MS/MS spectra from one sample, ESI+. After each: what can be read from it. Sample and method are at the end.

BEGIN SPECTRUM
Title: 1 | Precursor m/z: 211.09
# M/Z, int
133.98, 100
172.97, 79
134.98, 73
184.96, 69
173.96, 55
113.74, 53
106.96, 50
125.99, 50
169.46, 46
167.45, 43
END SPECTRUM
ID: Tentative composition C9H16NaO4+. The call may need more than this one scan. It comes off at 19.5 min.

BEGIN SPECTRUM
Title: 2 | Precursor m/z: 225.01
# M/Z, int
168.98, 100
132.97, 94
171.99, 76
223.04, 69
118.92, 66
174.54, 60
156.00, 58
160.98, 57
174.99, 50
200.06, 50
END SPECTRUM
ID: Tentative composition C7H10KN2O2S+. The call may need more than this one scan. It comes off at 4.4 min.

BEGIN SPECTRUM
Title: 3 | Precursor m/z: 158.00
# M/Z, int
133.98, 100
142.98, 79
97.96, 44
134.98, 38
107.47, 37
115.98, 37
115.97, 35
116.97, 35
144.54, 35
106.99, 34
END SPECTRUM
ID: Reads as inorganic or metal-containing ion. This scan alone may not settle the call. It comes off at 19.5 min.

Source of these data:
Source: Mus musculus
Instrument: maXis
Study design: Mass spectrometry of mouse samples from a maternal immune stimulation model of autism. Samples cover feces, intestine, cecum, brain and serum, plus plant feed and control runs.
Material: intestine
Dataset: Autism MIA mouse model 20140808
Keywords: proteomics
